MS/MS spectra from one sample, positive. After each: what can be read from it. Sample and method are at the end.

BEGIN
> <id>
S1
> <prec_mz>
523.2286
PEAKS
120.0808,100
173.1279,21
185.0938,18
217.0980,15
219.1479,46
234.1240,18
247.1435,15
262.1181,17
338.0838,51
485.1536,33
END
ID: Fragments with one fitting formula: 173.1279 C8H17N2O2+, 120.0808 C8H10N+. Often a marker: 120.0808 (phenylalanine immonium); isomers are possible. No formula scored well. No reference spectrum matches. Elutes at 3.6 min.

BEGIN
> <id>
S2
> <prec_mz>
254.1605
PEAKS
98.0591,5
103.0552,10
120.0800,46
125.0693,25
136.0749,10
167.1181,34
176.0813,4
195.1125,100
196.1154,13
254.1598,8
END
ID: Tentatively Verpacamide A, NC(N)=NCCCC1NC(=O)C2CCCN2C1=O or a related isomer (C11H19N5O2, [M+H]+). Class: Carboxylic acids and derivatives. Elutes at 0.4 min.
Chance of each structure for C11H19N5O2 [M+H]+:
  0.68 Verpacamide A, NC(N)=NCCCC1NC(=O)C2CCCN2C1=O
  0.32 something else
Peaks:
  98.0591 C5H8NO+
  120.0800 C8H10N+
  136.0749 C8H10NO+
  167.1181 C9H15N2O+ (C2H5N3O lost)
  176.0813 C9H10N3O+ (C2H10N2O lost)
  195.1125 C10H15N2O2+ (CH5N3 lost)
  254.1598 C11H20N5O2+ precursor

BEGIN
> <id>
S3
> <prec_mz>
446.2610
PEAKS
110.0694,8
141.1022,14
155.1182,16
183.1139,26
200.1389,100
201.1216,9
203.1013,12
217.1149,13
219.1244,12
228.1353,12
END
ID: Fragments with one fitting formula: 141.1022 C7H13N2O+. No formula scored well. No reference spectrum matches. Elutes at 2.5 min.

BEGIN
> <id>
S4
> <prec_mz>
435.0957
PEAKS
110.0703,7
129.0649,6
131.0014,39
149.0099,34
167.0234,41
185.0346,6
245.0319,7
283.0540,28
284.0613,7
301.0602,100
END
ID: Fragments with one fitting formula: 129.0649 C5H9N2O2+, 110.0703 C5H8N3+. No formula scored well. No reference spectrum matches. Elutes at 1.3 min.

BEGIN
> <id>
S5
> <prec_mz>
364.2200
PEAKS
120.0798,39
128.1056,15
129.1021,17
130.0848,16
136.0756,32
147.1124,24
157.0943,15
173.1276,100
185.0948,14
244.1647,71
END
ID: Best ion formula, uncertain: C17H31N3NaO4+. This ion alone may not settle the call. Elutes at 2.6 min.
Peaks:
  120.0798 C8H10N+
  129.1021 C6H13N2O+
  136.0756 C8H10NO+
  147.1124 C6H15N2O2+
  157.0943 C5H14N2NaO2+
  173.1276 C8H17N2O2+
  185.0948 C13H13O+
  244.1647 C11H22N3O3+

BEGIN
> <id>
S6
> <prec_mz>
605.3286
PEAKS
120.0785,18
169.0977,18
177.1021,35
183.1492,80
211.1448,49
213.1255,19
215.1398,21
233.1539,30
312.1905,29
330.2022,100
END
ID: Best ion formula, uncertain: C29H45N6O8+. Elutes at 3.3 min.
Peaks:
  169.0977 C8H13N2O2+
  177.1021 C10H13N2O+
  183.1492 C10H19N2O+
  213.1255 C13H15N3+•
  233.1539 C15H21O2+
  312.1905 C15H26N3O4+
  330.2022 C15H28N3O5+

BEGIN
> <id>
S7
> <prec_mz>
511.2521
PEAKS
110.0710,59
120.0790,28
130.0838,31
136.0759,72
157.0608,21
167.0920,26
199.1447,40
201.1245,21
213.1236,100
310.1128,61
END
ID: Fragments with one fitting formula: 157.0608 C6H9N2O3+, 136.0759 C8H10NO+, 110.0710 C5H8N3+. Often a marker: 136.0759 (tyrosine immonium), 110.0710 (histidine immonium); isomers are possible. No formula scored well. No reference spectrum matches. Elutes at 2.8 min.

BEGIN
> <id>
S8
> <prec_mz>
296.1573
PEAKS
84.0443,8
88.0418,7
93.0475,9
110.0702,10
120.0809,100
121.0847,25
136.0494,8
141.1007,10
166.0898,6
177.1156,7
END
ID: Fragments with one fitting formula: 84.0443 C4H6NO+. No formula scored well. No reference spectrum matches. Elutes at 0.9 min.

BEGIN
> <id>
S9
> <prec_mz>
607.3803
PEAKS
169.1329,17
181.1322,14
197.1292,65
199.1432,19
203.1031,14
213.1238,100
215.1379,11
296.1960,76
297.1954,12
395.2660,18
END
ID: Best ion formula, uncertain: C30H51N6O7+. Elutes at 3.1 min.
Chance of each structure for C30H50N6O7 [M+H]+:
  0.40 CC(C)C(NC(=O)C1CCCN1)C(=O)NC(C(=O)NC(C(=O)N1CCCC1C(=O)N1CCCC1C(=O)O)C(C)C)C(C)C
  0.60 something else
Peaks:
  169.1329 C9H17N2O+
  181.1322 C10H17N2O+
  199.1432 C10H19N2O2+
  213.1238 C10H17N2O3+
  215.1379 C10H19N2O3+
  296.1960 C15H26N3O3+
  297.1954 C19H25N2O+

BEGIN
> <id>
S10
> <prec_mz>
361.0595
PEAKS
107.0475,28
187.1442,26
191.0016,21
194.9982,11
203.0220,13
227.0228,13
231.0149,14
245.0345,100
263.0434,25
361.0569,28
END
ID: Ranked ion formulas (unconfirmed): C15H13N4O5S+ (75% of fragment height). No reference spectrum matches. Elutes at 1.3 min.

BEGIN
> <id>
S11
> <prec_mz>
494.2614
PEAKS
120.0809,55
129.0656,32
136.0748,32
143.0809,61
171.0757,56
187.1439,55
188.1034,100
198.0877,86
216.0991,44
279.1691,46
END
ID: Best ion formula, uncertain: C23H36N5O7+. A better scan would help confirm this. Elutes at 3.3 min.
Peaks:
  120.0809 C8H10N+
  129.0656 C5H9N2O2+
  136.0748 C8H10NO+
  143.0809 C6H11N2O2+
  171.0757 C7H11N2O3+
  187.1439 C9H19N2O2+
  188.1034 C7H14N3O3+
  198.0877 C8H12N3O3+
  279.1691 C15H23N2O3+

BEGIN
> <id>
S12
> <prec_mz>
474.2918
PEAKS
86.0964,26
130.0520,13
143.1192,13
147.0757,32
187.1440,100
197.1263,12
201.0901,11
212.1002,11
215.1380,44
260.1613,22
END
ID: Best ion formula, uncertain: C21H40N5O7+. Elutes at 2.6 min.
Peaks:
  86.0964 C5H12N+
  130.0520 C8H6N2+•
  147.0757 C5H11N2O3+
  187.1440 C9H19N2O2+
  197.1263 C8H15N5O+•
  201.0901 C13H13O2+
  215.1380 C10H19N2O3+

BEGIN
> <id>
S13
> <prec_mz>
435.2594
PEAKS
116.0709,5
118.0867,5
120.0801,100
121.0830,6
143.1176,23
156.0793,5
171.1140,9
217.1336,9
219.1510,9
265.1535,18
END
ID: C22H35N4O5+; most likely C22H34N4O5 as [M+H]+. No structure assigned. Elutes at 3.2 min.
Peaks:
  116.0709 C5H10NO2+
  118.0867 C5H12NO2+
  120.0801 C8H10N+
  143.1176 C7H15N2O+
  217.1336 C13H17N2O+
  265.1535 C14H21N2O3+

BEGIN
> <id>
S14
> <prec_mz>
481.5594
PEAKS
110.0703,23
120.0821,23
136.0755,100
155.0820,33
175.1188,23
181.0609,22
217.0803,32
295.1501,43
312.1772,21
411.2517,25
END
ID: Fragments with one fitting formula: 136.0755 C8H10NO+. Often a marker: 136.0755 (tyrosine immonium); isomers are possible. No formula scored well. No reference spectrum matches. Elutes at 2.7 min.

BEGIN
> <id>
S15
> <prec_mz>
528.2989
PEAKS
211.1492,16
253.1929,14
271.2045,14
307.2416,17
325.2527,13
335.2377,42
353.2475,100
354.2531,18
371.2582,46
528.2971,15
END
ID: Best ion formula, uncertain: C27H46NO7S+. Class: Steroids and steroid derivatives. Elutes at 3.9 min.
Peaks:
  271.2045 C19H27O+
  325.2527 C23H33O+
  353.2475 C24H33O2+
  371.2582 C24H35O3+
  528.2971 C27H46NO7S+ precursor

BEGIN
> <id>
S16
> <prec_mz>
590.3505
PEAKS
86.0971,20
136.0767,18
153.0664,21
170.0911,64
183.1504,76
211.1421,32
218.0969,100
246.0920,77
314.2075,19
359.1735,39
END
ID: No formula scored well. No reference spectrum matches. Elutes at 3.7 min.

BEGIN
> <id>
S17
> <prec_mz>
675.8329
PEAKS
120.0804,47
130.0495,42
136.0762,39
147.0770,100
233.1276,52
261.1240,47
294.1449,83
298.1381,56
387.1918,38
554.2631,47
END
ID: Fragments with one fitting formula: 130.0495 C5H8NO3+, 120.0804 C8H10N+. Often a marker: 120.0804 (phenylalanine immonium); isomers are possible. No formula scored well. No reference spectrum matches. Elutes at 3.7 min.

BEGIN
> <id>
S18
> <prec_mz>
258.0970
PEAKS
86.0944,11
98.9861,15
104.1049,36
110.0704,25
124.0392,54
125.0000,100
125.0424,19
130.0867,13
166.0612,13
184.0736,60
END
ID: Fragments with one fitting formula: 124.0392 C6H6NO2+, 110.0704 C5H8N3+. Often a marker: 110.0704 (histidine immonium); isomers are possible. No formula scored well. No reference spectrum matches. Elutes at 0.3 min.

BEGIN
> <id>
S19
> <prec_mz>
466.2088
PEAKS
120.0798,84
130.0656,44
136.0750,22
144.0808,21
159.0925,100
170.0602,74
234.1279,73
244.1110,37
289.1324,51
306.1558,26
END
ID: Best ion formula, uncertain: C24H28N5O5+. Elutes at 3.0 min.
Chance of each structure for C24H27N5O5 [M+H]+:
  0.21 NC(=O)CC(NC(=O)C(Cc1c[nH]c2ccccc12)NC(=O)C(N)Cc1ccccc1)C(=O)O
  0.12 NC(=O)CC(NC(=O)C(Cc1ccccc1)NC(=O)C(N)Cc1c[nH]c2ccccc12)C(=O)O
  0.06 NC(=O)CC(NC(=O)C(N)Cc1c[nH]c2ccccc12)C(=O)NC(Cc1ccccc1)C(=O)O
  0.61 something else
Peaks:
  120.0798 C8H10N+
  130.0656 C9H8N+
  136.0750 C8H10NO+
  144.0808 C10H10N+
  170.0602 C11H8NO+
  234.1279 C17H16N+
  244.1110 C18H14N+
  289.1324 C19H17N2O+
  306.1558 C14H20N5O3+

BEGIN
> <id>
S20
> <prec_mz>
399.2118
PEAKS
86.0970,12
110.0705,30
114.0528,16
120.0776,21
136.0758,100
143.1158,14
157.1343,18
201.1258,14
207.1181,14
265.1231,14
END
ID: Fragments with one fitting formula: 136.0758 C8H10NO+, 110.0705 C5H8N3+. Often a marker: 136.0758 (tyrosine immonium), 110.0705 (histidine immonium); isomers are possible. No formula scored well. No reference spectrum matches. Elutes at 3.0 min.

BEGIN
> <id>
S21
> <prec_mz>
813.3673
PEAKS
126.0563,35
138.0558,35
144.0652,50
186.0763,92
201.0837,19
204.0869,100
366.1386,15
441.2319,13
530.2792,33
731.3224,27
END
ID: Fragments with one fitting formula: 144.0652 C6H10NO3+. No formula scored well. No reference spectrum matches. Elutes at 2.8 min.

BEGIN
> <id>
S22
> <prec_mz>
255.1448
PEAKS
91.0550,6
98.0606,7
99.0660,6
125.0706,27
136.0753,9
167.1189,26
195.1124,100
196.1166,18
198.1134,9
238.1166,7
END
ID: Ranked ion formulas (unconfirmed): C11H19N4O3+ (38% of fragment height). If right, neutral C11H18N4O3, [M+H]+. If C11H19N4O3+: main product ions: 195.1124 C10H15N2O2+, 136.0753 C8H10NO+, 125.0706 C6H9N2O+, 98.0606 C5H8NO+, 91.0550 C7H7+. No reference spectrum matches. Elutes at 0.5 min.

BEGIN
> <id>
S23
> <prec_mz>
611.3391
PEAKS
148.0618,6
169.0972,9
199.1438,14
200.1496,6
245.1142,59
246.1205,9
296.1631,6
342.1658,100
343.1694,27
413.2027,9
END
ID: Fragments with one fitting formula: 169.0972 C8H13N2O2+. Ranked ion formulas (unconfirmed): C28H47N6O9+ (94% of fragment height). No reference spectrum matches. Elutes at 2.4 min.

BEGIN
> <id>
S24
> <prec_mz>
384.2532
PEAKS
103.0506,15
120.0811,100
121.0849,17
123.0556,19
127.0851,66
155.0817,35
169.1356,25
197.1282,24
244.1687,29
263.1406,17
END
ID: Best ion formula, uncertain: C24H34NO3+. Much of the strong signal is not assigned to this ion. Elutes at 3.0 min.

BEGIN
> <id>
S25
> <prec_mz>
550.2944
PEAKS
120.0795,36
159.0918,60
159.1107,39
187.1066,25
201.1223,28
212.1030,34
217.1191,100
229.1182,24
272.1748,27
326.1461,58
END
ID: Fragments with one fitting formula: 159.0918 C10H11N2+. Often a marker: 159.0918 (tryptophan immonium); isomers are possible. No formula scored well. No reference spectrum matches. Elutes at 3.3 min.

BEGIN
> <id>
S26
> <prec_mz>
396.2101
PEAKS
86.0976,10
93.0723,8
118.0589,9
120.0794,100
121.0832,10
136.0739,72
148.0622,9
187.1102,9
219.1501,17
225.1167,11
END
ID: No formula scored well. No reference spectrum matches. Elutes at 1.4 min.

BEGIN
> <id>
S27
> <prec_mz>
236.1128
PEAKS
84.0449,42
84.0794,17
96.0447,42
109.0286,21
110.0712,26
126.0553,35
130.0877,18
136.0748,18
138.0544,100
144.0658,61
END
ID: Tentatively Methyl 2-acetamido-2-deoxy-glucopyranoside, COC1OC(CO)C(O)C(O)C1NC(C)=O or a related isomer (C9H17NO6, [M+H]+). Elutes at 0.3 min.
Chance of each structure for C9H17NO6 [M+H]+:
  0.24 Methyl 2-acetamido-2-deoxy-glucopyranoside, COC1OC(CO)C(O)C(O)C1NC(C)=O
  0.22 COC1C(O)C(CO)OC(O)C1NC(C)=O
  0.04 COC1C(CO)OC(O)C(NC(C)=O)C1O
  0.50 something else
Peaks:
  84.0449 C4H6NO+
  96.0447 C5H6NO+
  109.0286 C6H5O2+
  126.0553 C6H8NO2+
  136.0748 C8H10NO+
  138.0544 C7H8NO2+ (C2H10O4 lost)
  144.0658 C6H10NO3+ (C3H8O3 lost)

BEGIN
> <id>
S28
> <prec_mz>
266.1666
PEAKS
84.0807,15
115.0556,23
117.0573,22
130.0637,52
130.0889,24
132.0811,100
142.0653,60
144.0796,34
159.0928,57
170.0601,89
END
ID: Fragments with one fitting formula: 142.0653 C10H8N+, 132.0811 C9H10N+, 84.0807 C5H10N+. Often a marker: 84.0807 (lysine or pipecolate immonium); isomers are possible. No formula scored well. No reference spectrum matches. Elutes at 2.6 min.

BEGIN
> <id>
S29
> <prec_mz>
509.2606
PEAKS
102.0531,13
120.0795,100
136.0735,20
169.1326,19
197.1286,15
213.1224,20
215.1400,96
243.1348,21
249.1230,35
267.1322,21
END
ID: Best ion formula, uncertain: C24H37N4O8+. Elutes at 3.0 min.

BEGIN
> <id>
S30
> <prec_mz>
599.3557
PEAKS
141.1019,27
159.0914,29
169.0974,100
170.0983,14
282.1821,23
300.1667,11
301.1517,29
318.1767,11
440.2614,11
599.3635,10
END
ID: Best ion formula, uncertain: C31H47N6O6+. Elutes at 4.0 min.
Peaks:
  141.1019 C7H13N2O+
  159.0914 C10H11N2+
  169.0974 C8H13N2O2+
  300.1667 C12H22N5O4+
  318.1767 C12H24N5O5+
  440.2614 C21H36N4O6+•

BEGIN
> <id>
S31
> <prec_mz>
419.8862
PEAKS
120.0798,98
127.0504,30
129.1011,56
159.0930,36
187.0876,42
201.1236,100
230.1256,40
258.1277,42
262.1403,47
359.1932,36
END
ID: Fragments with one fitting formula: 127.0504 C5H7N2O2+, 120.0798 C8H10N+. Often a marker: 120.0798 (phenylalanine immonium); isomers are possible. No formula scored well. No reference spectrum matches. Elutes at 3.2 min.

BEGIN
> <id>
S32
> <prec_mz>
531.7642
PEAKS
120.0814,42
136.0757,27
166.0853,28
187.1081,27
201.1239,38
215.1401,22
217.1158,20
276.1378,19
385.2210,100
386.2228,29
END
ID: Fragments with one fitting formula: 136.0757 C8H10NO+. Often a marker: 136.0757 (tyrosine immonium); isomers are possible. No formula scored well. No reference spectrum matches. Elutes at 3.1 min.

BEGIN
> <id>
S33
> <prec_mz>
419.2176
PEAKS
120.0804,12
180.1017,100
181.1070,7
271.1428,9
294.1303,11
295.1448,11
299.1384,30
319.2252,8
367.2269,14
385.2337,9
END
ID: Fragments with one fitting formula: 120.0804 C8H10N+. No formula scored well. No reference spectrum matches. Elutes at 4.1 min.

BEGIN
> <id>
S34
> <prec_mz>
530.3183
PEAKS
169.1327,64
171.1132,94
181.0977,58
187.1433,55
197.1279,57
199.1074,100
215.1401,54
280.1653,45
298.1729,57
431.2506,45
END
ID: No formula scored well. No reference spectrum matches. Elutes at 2.7 min.

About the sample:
Sample origin: Mus musculus
Instrument: impact
Extract: methanol-water (1:1)
Method: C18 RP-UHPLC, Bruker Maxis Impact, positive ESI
Material: caecum tissue
Health: healthy
Title: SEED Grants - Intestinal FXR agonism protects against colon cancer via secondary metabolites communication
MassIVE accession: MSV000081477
